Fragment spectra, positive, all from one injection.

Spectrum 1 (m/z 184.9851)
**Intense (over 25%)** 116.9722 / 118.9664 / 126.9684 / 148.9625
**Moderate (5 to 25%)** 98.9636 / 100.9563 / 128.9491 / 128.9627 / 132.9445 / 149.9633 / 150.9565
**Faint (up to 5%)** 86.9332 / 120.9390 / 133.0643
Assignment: Likely inorganic or metal-containing ion. Confidence 0.80. Observed at 13.3 min.

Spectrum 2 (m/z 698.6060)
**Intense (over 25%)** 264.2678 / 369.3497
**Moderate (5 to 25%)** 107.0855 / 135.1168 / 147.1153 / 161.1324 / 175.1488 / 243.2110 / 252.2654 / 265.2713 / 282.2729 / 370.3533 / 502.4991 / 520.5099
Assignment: Best ion formula, uncertain: C45H80NO4+. Confidence 0.53. Observed at 10.6 min.
Peak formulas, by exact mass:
107.0855 = C8H11+
135.1168 = C10H15+
147.1153 = C11H15+
161.1324 = C12H17+
175.1488 = C13H19+
243.2110 = C18H27+
264.2678 = C18H34N+
369.3497 = C27H45+
502.4991 = C34H64NO+
520.5099 = C34H66NO2+

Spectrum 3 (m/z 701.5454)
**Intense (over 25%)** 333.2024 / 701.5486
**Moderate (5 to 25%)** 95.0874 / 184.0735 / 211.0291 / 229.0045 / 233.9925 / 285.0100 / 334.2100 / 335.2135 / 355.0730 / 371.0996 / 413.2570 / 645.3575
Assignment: Best ion formula, uncertain: C45H74NaO4+. This scan alone may not settle the call. Confidence 0.70. Observed at 11.2 min.

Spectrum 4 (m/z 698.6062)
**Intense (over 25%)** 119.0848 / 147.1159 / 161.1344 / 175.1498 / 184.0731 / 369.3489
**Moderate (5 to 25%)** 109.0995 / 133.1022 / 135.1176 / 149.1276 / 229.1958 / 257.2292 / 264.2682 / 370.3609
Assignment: Low-mass fragments fit 135.1176 C10H15+. Observed at 10.7 min.

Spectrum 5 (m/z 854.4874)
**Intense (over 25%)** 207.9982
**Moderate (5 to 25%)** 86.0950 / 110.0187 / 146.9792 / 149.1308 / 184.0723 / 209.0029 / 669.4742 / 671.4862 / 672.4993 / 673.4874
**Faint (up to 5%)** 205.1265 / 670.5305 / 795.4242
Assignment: Tentatively the lipid PS 40:8 (C46H74NO10P, [M+Na]+). This scan alone may not settle the call. Confidence 0.65. Observed at 13.2 min.
Peak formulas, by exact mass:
86.0950 = C5H12N+
207.9982 = C3H8NNaO6P+
795.4242 = C43H65NaO10P+

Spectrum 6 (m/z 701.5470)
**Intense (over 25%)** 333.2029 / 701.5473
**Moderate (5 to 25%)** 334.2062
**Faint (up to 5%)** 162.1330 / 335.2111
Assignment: Tentatively the lipid CE 18:3;O2 (C45H74O4, [M+Na]+). This ion alone may not settle the call. Confidence 0.68. Observed at 11.3 min.

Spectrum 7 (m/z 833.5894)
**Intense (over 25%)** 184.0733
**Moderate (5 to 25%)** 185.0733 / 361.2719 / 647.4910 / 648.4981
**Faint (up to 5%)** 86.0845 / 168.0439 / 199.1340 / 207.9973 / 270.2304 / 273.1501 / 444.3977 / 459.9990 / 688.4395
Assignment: Tentatively the lipid PC 40:7 (C48H82NO8P, [M+H]+). What was isolated is the M+1 isotope of that ion. Confidence 0.59. Observed at 10.4 min.

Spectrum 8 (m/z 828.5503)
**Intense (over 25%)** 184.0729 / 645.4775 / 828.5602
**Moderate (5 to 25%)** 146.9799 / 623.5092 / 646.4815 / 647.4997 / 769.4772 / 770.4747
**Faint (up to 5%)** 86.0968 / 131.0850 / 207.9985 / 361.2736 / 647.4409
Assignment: Best ion formula, uncertain: C46H80NNaO8P+. Likely class: Glycerophospholipids. Confidence 0.89. Observed at 13.2 min.
Peak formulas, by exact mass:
86.0968 = C5H12N+
623.5092 = C36H73NaO4P+
769.4772 = C43H71NaO8P+
770.4747 = C42H70NNaO8P+

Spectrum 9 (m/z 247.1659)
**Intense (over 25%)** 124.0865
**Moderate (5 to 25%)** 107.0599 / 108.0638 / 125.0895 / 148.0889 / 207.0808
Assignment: Best ion formula, uncertain: C12H19N6+. This scan alone may not settle the call. Confidence 0.73. Observed at 13.3 min.
Peak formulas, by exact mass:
107.0599 = C6H7N2+
124.0865 = C6H10N3+

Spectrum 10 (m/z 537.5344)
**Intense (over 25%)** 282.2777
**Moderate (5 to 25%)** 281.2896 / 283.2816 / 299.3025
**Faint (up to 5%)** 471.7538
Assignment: [M+H]+ of C34H68N2O2; a weak lead is N-[2-(hexadecanoylamino)ethyl]hexadecanamide, CCCCCCCCCCCCCCCC(=O)NCCNC(=O)CCCCCCCCCCCCCCC or something close to it. Likely class: Fatty Acyls. Confidence 0.68. Observed at 10.1 min.
Ranked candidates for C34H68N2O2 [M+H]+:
N-[2-(hexadecanoylamino)ethyl]hexadecanamide, CCCCCCCCCCCCCCCC(=O)NCCNC(=O)CCCCCCCCCCCCCCC (0.68)
other (0.32)
Peak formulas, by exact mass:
282.2777 = C18H36NO+
299.3025 = C18H39N2O+

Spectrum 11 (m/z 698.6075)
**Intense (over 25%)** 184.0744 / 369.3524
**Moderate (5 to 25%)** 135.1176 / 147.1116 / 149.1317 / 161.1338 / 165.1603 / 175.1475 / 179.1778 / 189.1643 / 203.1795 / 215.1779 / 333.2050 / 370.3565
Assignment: Low-mass fragments fit 147.1116 C6H15N2O2+, 135.1176 C10H15+. Observed at 10.2 min.

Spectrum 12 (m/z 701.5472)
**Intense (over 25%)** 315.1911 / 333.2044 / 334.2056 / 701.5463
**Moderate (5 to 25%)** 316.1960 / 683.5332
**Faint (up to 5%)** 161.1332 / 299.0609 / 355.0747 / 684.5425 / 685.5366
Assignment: Ion C45H74NaO4+, likely [M+Na]+ of C45H74O4; structure open. This scan alone may not settle the call. Confidence 0.74. Observed at 12.3 min.
Peak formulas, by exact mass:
315.1911 = C18H28NaO3+
683.5332 = C45H72NaO3+
701.5463 = C45H74NaO4+ precursor

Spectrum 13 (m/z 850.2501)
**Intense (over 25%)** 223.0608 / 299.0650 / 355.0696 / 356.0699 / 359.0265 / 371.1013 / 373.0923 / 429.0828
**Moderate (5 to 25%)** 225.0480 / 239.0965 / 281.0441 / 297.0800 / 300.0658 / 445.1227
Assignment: Likely siloxane background ion. Confidence 0.95. Observed at 10.7 min.

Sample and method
Sample origin: Mus musculus
Instrument: maXis
Study design: Blood samples from antibiotic-treated mice were profiled by mass spectrometry.
Method: maXis qTOF
Material: blood
Project: Antibiotic Mice blood 2.11.19
MassIVE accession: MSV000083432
